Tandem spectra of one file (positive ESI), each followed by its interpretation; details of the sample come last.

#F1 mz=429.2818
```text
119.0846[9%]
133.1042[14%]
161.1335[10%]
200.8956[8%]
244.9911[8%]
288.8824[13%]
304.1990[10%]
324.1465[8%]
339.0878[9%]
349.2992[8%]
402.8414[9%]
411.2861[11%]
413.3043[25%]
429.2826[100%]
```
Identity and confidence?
Fragments with one fitting formula: 161.1335 C12H17+. tR 289 s.

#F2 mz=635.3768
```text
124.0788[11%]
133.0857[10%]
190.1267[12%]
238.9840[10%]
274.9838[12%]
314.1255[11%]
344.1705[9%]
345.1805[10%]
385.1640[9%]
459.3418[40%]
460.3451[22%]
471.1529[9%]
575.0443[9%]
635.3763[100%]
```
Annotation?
Precursor loses C6H8O6 to 459.3418. Ion formula probably C33H56NaO10+. This scan alone may not settle the call. tR 289 s.

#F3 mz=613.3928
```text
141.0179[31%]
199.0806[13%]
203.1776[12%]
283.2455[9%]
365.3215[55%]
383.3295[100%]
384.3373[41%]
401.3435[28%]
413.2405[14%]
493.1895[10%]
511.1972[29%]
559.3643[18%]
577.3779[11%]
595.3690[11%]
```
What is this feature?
Precursor loses 3 H2O to 559.3643. Ion formula probably C33H57O10+. Likely class: Steroids and steroid derivatives. (p = 0.59). tR 290 s.
Possible structures for C33H56O10 [M+H]+ (probability): 26% cholestane-3,7,12,25-tetrol-3-glucuronide, CC(CCCC(C)(C)O)C1CCC2C3C(O)CC4CC(OC5OC(C(=O)O)C(O)C(O)C5O)CCC4(C)C3CC(O)C12C | 74% none of these

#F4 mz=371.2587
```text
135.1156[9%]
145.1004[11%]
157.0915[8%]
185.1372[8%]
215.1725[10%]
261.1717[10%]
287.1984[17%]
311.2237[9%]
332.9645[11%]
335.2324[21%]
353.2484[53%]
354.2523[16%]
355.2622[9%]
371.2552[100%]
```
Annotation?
Precursor loses H2O to 353.2484. tR 305 s.

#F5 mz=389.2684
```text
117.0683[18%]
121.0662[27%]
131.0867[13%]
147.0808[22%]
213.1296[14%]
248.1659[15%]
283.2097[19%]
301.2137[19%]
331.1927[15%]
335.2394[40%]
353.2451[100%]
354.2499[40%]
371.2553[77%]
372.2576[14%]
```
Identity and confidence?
Precursor loses 3 H2O to 335.2394. Fragments: 335.2394 C24H31O+, 331.1927 C20H27O4+, 147.0808 C10H11O+, 121.0662 C8H9O+. Ion formula probably C24H37O4+. tR 305 s.

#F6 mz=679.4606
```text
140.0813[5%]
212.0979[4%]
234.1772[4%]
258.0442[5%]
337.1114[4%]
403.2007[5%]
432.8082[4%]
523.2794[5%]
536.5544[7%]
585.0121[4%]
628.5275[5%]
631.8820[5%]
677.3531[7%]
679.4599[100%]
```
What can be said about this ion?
Ion formula probably C33H68NaO12+. Another ion of the same compound would help confirm this. tR 307 s.

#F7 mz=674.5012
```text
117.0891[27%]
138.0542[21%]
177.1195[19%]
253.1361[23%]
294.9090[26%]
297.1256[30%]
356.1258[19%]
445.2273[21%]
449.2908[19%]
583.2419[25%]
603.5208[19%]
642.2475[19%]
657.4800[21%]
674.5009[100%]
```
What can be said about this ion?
Precursor loses NH3 to 657.4800. Ion formula probably C33H72NO12+. This scan alone may not settle the call. Some main peaks are unassigned, so the spectrum may be mixed. tR 308 s.

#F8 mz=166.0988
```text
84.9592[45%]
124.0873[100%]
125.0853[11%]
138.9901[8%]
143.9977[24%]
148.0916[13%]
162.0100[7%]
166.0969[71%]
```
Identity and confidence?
Precursor loses C2H2O to 124.0873. C8H12N3O+; most likely C8H11N3O as [M+H]+. No structure assigned. This scan alone may not settle the call. (p = 0.83). tR 308 s.
Possible structures for C8H11N3O [M+H]+ (probability): 30% N-(4,6-dimethylpyrimidin-2-yl)acetamide, CC(=O)Nc1nc(C)cc(C)n1 | 70% none of these

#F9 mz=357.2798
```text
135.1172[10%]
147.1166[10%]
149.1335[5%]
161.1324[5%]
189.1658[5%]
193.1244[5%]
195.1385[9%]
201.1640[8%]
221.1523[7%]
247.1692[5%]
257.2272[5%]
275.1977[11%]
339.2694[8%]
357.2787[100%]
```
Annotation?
Precursor loses H2O to 339.2694. Ion formula probably C24H37O2+. (p = 0.88). tR 310 s.

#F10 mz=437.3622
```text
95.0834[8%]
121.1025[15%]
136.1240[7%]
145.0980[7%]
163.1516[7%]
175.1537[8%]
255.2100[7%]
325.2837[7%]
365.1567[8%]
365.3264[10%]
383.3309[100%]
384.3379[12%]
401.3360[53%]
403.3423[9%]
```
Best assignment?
Precursor loses 3 H2O to 383.3309. C27H49O4+; most likely C27H48O4 as [M+H]+. No structure assigned. Likely class: Steroids and steroid derivatives. (p = 0.76). tR 311 s.

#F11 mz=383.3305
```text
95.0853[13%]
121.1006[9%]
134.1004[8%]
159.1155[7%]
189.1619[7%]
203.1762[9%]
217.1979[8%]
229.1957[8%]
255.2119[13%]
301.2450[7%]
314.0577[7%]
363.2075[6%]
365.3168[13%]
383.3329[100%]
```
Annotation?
Ion formula probably C27H43O+. tR 319 s.

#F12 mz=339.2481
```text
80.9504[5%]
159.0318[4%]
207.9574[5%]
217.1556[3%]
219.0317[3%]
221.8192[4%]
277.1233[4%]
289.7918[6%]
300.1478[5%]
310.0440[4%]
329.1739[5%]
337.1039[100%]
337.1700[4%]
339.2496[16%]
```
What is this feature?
Ion formula probably C18H36NaO4+. This scan alone may not settle the call. Some main peaks are unassigned, so the spectrum may be mixed. tR 320 s.

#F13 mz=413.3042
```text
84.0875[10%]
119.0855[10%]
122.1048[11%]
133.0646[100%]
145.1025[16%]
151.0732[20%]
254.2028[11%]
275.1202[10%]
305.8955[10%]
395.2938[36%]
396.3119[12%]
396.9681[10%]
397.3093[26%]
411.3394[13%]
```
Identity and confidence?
Precursor loses H2O to 395.2938. Ion formula probably C27H41O3+. (p = 0.54). tR 322 s.

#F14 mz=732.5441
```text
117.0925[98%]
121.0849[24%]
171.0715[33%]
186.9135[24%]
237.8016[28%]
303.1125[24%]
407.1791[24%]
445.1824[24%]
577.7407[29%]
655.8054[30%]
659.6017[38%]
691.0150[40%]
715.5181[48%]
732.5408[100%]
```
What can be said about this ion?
Precursor loses NH3 to 715.5181. Fragments with one fitting formula: 121.0849 C5H13O3+. tR 324 s.

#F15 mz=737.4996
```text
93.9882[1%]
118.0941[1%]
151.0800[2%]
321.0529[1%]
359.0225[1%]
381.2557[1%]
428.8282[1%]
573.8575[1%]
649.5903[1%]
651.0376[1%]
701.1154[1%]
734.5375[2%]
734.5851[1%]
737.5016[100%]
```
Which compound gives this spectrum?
Ion formula C36H74NaO13+; adduct and structure open. Another ion of the same compound would help confirm this. tR 325 s.

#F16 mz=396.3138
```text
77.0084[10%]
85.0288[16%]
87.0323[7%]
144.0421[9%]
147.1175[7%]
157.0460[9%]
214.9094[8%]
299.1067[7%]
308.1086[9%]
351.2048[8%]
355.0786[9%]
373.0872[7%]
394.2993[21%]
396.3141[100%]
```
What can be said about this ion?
Ion formula probably C23H42NO4+. This scan alone may not settle the call. tR 327 s.

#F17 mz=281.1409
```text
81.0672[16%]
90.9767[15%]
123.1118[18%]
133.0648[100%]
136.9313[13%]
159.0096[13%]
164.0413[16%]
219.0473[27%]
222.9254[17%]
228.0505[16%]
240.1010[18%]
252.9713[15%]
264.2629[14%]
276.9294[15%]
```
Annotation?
Ion formula C15H21O5+; adduct and structure open. This scan alone may not settle the call. Some main peaks are unassigned, so the spectrum may be mixed. tR 333 s.

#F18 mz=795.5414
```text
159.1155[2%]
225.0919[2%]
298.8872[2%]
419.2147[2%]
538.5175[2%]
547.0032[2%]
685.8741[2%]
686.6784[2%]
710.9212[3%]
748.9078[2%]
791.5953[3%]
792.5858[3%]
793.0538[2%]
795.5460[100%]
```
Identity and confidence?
Ion formula probably C39H80NaO14+. Another ion of the same compound would help confirm this. tR 340 s.

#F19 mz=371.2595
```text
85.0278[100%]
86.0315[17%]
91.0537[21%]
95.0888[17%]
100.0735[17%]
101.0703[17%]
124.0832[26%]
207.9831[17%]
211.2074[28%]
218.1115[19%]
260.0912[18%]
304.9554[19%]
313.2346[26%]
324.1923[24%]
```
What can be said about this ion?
Ion formula probably C24H35O3+. This scan alone may not settle the call. Some main peaks are unassigned, so the spectrum may be mixed. tR 343 s.

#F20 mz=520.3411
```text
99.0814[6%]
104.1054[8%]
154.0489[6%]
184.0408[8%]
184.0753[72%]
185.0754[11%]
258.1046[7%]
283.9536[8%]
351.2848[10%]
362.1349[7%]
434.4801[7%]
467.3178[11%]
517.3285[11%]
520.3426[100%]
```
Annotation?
A weak lead: LPC 18:2, C26H50NO7P, [M+H]+. (p = 0.62). tR 351 s.

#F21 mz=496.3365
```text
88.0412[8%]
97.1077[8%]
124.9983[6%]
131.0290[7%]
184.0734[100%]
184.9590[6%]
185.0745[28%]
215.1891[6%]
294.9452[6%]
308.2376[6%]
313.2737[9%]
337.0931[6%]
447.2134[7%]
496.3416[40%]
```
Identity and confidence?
Ion formula C24H51NO7P+; adduct and structure open. This scan alone may not settle the call. (p = 0.96). tR 355 s.

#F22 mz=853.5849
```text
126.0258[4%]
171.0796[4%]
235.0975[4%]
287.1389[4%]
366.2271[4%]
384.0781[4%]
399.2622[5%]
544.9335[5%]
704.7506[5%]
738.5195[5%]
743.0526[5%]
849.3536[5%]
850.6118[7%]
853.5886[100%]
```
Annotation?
Ion formula C42H86NaO15+; adduct and structure open. Another ion of the same compound would help confirm this. tR 357 s.

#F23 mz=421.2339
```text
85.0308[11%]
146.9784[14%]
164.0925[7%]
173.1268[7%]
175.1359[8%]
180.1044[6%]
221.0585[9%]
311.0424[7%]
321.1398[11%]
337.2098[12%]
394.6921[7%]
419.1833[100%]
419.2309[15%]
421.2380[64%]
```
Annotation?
Ion formula probably C18H39NaO7P+. Some main peaks are unassigned, so the spectrum may be mixed. tR 358 s.

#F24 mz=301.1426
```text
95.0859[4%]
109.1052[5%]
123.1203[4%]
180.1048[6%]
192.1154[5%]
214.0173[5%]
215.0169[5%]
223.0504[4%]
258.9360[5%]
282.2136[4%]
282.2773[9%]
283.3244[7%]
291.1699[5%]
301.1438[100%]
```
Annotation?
Ion formula probably C16H22NaO4+. This scan alone may not settle the call. tR 365 s.

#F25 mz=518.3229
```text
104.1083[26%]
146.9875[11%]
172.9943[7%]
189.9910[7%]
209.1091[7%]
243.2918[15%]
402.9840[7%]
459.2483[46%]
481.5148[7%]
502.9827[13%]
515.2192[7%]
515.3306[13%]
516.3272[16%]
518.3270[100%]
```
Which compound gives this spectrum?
Precursor loses C3H9N to 459.2483. A weak lead: LPC 16:0, C24H50NO7P, [M+Na]+. tR 365 s.

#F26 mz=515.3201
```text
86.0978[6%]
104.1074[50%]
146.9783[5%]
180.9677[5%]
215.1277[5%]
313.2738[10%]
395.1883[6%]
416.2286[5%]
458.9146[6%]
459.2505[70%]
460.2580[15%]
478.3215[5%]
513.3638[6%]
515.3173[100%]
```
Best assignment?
Fragments with one fitting formula: 104.1074 C5H14NO+, 86.0978 C5H12N+. tR 369 s.

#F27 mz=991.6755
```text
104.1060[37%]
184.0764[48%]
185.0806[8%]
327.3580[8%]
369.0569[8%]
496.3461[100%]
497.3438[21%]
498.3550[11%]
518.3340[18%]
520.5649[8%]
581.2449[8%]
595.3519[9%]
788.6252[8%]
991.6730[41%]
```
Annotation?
Ion formula C48H101N2O14P2+; adduct and structure open. This scan alone may not settle the call. (p = 0.95). tR 370 s.

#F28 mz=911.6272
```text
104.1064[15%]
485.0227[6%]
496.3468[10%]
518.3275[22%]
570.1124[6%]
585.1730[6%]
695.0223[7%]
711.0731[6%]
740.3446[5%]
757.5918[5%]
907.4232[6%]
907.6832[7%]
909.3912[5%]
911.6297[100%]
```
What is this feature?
Ion formula probably C45H92NaO16+. Another ion of the same compound would help confirm this. tR 370 s.

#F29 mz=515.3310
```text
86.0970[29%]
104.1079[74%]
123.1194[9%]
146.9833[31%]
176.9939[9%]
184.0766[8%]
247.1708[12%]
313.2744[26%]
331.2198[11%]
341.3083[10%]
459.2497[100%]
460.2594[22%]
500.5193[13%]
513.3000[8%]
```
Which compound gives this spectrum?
Fragments with one fitting formula: 104.1079 C5H14NO+, 86.0970 C5H12N+. tR 370 s.

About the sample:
Organism: Homo sapiens
Mass spectrometer: impact
Preparation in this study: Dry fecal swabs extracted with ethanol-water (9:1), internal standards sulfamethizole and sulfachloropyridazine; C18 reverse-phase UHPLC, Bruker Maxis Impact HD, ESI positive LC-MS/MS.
Run details: clinical group: healthy; material: feces; method: C18 reverse phase, ESI positive, Maxis Impact HD; time: day 0; extract: ethanol-water (9:1)
Study: Malawi Legume Study
